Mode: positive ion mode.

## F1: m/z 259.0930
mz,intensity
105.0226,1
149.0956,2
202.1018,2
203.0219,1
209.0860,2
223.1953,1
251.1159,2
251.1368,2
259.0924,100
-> Ion formula probably C13H16NaO4+. A better scan would help confirm this. It comes off at 3.5 min.

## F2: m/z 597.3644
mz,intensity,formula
180.1002,100,C10H14NO2+
181.1030,11,
303.1680,3,
305.1859,90,
306.1879,15,
597.3640,24,C33H49N4O6+ (precursor)
-> [M+H]+ of C33H48N4O6, probably Stercobilinogen, CCC1C(=O)NC(Cc2[nH]c(Cc3[nH]c(CC4NC(=O)C(C)C4CC)c(C)c3CCC(=O)O)c(CCC(=O)O)c2C)C1C. Class: Tetrapyrroles and derivatives. It comes off at 3.8 min.
Chance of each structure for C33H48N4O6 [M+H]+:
  Stercobilinogen, CCC1C(=O)NC(Cc2[nH]c(Cc3[nH]c(CC4NC(=O)C(C)C4CC)c(C)c3CCC(=O)O)c(CCC(=O)O)c2C)C1C 72%
  other 28%

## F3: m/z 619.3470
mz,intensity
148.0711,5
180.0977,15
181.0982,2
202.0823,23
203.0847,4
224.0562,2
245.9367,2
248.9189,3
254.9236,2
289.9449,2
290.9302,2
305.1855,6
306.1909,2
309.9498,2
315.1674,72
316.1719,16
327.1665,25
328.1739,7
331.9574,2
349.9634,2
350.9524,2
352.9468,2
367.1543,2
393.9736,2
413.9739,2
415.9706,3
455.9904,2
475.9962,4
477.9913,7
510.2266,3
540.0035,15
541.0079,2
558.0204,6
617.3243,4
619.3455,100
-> Tentatively Stercobilinogen, CCC1C(=O)NC(Cc2[nH]c(Cc3[nH]c(CC4NC(=O)C(C)C4CC)c(C)c3CCC(=O)O)c(CCC(=O)O)c2C)C1C (C33H48N4O6, [M+Na]+). It comes off at 3.8 min.
Chance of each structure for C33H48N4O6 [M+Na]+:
  Stercobilinogen, CCC1C(=O)NC(Cc2[nH]c(Cc3[nH]c(CC4NC(=O)C(C)C4CC)c(C)c3CCC(=O)O)c(CCC(=O)O)c2C)C1C 70%
  other 30%

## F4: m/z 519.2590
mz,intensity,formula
163.0729,10,C10H11O2+
171.1146,12,C13H15+
179.1022,9,
180.1035,8,
211.1134,8,
223.1080,8,
227.1029,10,
245.1151,8,C15H17O3+
257.1162,8,C16H17O3+
258.1029,16,
261.1147,13,
277.1571,12,C20H21O+
301.1609,9,C15H25O6+
305.1844,8,
313.1713,8,
321.1788,8,
335.2027,11,C16H31O7+
337.1838,10,C15H29O8+
359.1548,14,
359.2004,10,C25H27O2+
363.1975,24,C17H31O8+
377.2129,10,
381.2017,33,C24H29O4+
395.2194,8,C25H31O4+
395.2414,8,C22H35O6+
399.2163,58,C24H31O5+
400.2185,17,
405.2079,36,
423.2147,32,C26H31O5+ loss of C2H8O4
424.2143,8,
441.2296,39,C26H33O6+ loss of C2H6O3
442.2330,23,
459.2360,29,C26H35O7+ loss of C2H4O2
501.2505,8,C28H37O8+ loss of H2O
517.3246,8,
519.2592,100,C28H39O9+ (precursor)
-> Ion formula probably C28H39O9+. It comes off at 3.4 min.
Chance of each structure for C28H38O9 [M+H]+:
  CC(=O)OC1CC(=O)OC(C)(C)C2CC(O)C3(C)C4C(=O)CC(c5ccoc5)C4(C)C(O)C(O)C3C12C 7%
  C=C1CC2C3(C)C(O)CC(=O)C(C)(C)C3CC(OC(C)=O)C2(C)C2C(=O)OC(C)(C(=O)OC)C(=O)C12C 3%
  other 90%

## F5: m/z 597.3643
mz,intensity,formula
180.1001,100,C10H14NO2+
181.1040,12,
303.1696,6,C17H23N2O3+
305.1859,70,
306.1888,15,
307.1912,2,
597.3644,23,C33H49N4O6+ (precursor)
-> [M+H]+ of C33H48N4O6, probably Stercobilinogen, CCC1C(=O)NC(Cc2[nH]c(Cc3[nH]c(CC4NC(=O)C(C)C4CC)c(C)c3CCC(=O)O)c(CCC(=O)O)c2C)C1C. Class: Tetrapyrroles and derivatives. It comes off at 3.8 min.
Chance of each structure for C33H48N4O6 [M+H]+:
  Stercobilinogen, CCC1C(=O)NC(Cc2[nH]c(Cc3[nH]c(CC4NC(=O)C(C)C4CC)c(C)c3CCC(=O)O)c(CCC(=O)O)c2C)C1C 72%
  other 28%

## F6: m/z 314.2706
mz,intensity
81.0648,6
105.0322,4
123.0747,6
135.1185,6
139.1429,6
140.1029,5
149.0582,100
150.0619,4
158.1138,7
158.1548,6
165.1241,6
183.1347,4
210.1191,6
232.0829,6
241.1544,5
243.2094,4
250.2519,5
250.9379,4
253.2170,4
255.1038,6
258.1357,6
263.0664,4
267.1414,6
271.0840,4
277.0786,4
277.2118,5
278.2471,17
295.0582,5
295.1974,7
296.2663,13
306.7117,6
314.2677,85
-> Composition C18H36NO3+; not identified further. A better scan would help confirm this. It comes off at 3.6 min.

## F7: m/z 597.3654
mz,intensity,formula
180.1004,100,C10H14NO2+
181.1034,11,
303.1698,4,
305.1858,83,
306.1894,14,
597.3644,24,C33H49N4O6+ (precursor)
-> [M+H]+ of C33H48N4O6, probably Stercobilinogen, CCC1C(=O)NC(Cc2[nH]c(Cc3[nH]c(CC4NC(=O)C(C)C4CC)c(C)c3CCC(=O)O)c(CCC(=O)O)c2C)C1C. Class: Tetrapyrroles and derivatives. It comes off at 3.8 min.
Chance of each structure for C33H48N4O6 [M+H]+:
  Stercobilinogen, CCC1C(=O)NC(Cc2[nH]c(Cc3[nH]c(CC4NC(=O)C(C)C4CC)c(C)c3CCC(=O)O)c(CCC(=O)O)c2C)C1C 72%
  other 28%

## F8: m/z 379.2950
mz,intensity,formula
87.0855,3,
109.0967,3,
123.1093,6,
124.1156,3,
151.0714,8,
161.0906,3,
161.1292,5,C7H17N2O2+
163.0750,5,C10H11O2+
175.0738,3,
187.0911,3,
201.1290,5,
205.1156,3,
208.1453,3,
211.1447,4,
212.1296,3,
217.1172,5,
227.1711,5,
232.1338,5,
235.1964,3,
243.0576,3,
245.1832,8,C12H25N2O3+
247.1970,5,
255.1465,3,
273.1850,9,
290.2081,3,
303.0796,3,
343.2776,4,
344.2639,19,
345.2758,4,
358.8489,3,
361.2857,100,C22H37N2O2+ loss of H2O
362.2815,21,
363.1294,3,
363.2874,4,
377.1913,7,
379.2971,62,C22H39N2O3+ (precursor)
-> Likely formula C22H38N2O3 ([M+H]+, ion C22H39N2O3+). A better scan would help confirm this. It comes off at 3.5 min.

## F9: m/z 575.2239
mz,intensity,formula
126.0857,3,
133.0380,3,
151.0290,3,
188.1022,5,
190.0089,3,
197.0269,3,
237.1280,3,
261.1103,75,
262.1115,5,
271.1328,3,
278.2138,4,
337.1034,100,
337.1805,4,C22H25O3+
338.1083,23,
339.1107,4,
368.1772,4,
369.8973,3,
374.9517,3,
375.1404,3,
377.1570,3,
397.1100,3,
409.0461,3,
416.1642,4,
419.0306,3,
424.0113,4,
461.2657,3,
462.9953,3,
481.2504,3,
492.0444,3,
500.7472,4,
511.1603,3,
519.1985,3,
521.7954,4,
561.2761,3,
572.0441,3,
572.2054,3,
-> Ion formula probably C31H36NaO9+. It comes off at 3.5 min.

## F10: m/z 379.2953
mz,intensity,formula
163.0710,2,
175.0727,3,
175.1089,3,
180.1008,3,
189.0909,3,
195.1186,3,
227.1789,3,
234.1682,2,
245.0756,2,
245.1866,9,
255.1664,3,
273.1821,10,
290.2039,6,
343.2654,2,
344.2563,16,C22H34NO2+ loss of H2O + NH3
345.2642,6,
361.1711,3,
361.2842,100,C22H37N2O2+ loss of H2O
362.2894,13,
363.2986,4,
377.1971,5,
379.2950,70,C22H39N2O3+ (precursor)
-> Likely formula C22H38N2O3 ([M+H]+, ion C22H39N2O3+). It comes off at 3.5 min.

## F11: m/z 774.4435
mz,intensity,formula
180.0989,88,
191.0554,6,
192.1075,4,C5H14N5O3+
197.1125,9,C6H17N2O5+
203.0403,5,C5H7N4O5+
257.1255,5,
297.1601,7,
303.1714,51,
304.1728,25,
305.1853,44,C17H25N2O3+
306.1918,9,
345.1910,7,
354.1072,6,
357.1199,6,
357.1808,55,
358.1895,34,
359.1969,24,
428.3246,8,
445.3097,5,
458.9545,5,
472.2977,6,
482.2628,100,
483.2687,22,
483.3159,5,
484.2141,4,
484.2787,100,
485.2857,31,
607.3415,7,
616.2774,5,C33H38N5O7+
616.6679,5,
649.3589,6,
650.3497,9,
664.4772,5,
694.2158,6,
770.4117,6,
774.4492,14,C43H60N5O8+ (precursor)
-> Ion formula probably C43H60N5O8+. It comes off at 3.7 min.

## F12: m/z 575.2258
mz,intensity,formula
261.1075,36,C13H18NaO4+
262.1148,5,
337.1045,100,
338.1082,31,
339.1106,2,
-> Ion formula probably C31H36NaO9+. It comes off at 3.4 min.

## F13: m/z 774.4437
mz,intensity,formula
180.1020,47,C10H14NO2+
185.1163,8,C10H17O3+
215.9931,6,
258.1658,6,
293.1674,6,C12H25N2O6+
299.1804,10,
301.1506,6,
302.8293,5,
303.0626,6,
303.1686,40,C17H23N2O3+
304.1721,14,
305.1829,15,
306.1886,5,
333.1975,5,
357.1797,68,
358.1888,22,
359.1847,13,
427.0528,7,
459.1241,8,C24H19N4O6+
470.2646,7,
482.2657,100,
483.2639,16,
484.2800,86,
484.4059,9,
485.2819,36,
491.0718,8,
559.1506,8,
624.3604,7,
644.0047,8,
649.3701,14,
665.4058,6,
678.5694,6,
695.9449,7,
726.0497,6,
762.3337,6,
774.4425,15,C43H60N5O8+ (precursor)
-> Ion formula probably C43H60N5O8+. It comes off at 3.7 min.

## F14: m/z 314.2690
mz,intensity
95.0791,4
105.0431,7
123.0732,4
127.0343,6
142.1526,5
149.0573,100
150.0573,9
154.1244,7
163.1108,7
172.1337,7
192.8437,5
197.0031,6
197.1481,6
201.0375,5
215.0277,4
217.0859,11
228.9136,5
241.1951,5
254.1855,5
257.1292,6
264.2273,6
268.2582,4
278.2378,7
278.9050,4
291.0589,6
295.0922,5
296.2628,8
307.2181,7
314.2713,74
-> Ion formula probably C18H36NO3+. Much of the strong signal is not assigned to this ion. It comes off at 3.5 min.

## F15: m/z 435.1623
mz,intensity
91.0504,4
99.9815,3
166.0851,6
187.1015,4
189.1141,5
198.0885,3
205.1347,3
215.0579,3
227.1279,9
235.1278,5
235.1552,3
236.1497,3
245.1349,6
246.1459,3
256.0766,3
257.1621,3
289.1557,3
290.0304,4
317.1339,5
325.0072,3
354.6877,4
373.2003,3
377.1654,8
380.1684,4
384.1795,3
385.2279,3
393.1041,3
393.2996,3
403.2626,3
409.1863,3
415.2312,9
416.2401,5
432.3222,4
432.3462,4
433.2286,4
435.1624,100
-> Ion formula probably C20H28NaO9+. A better scan would help confirm this. It comes off at 3.5 min.

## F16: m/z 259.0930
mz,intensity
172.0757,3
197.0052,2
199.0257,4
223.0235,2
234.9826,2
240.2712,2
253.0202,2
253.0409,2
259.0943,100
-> Ion formula probably C13H16NaO4+. A better scan would help confirm this. It comes off at 3.5 min.

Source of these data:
Species: Homo sapiens
Instrument: maXis
This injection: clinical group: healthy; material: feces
Dataset: DrugMetabolism
Tags: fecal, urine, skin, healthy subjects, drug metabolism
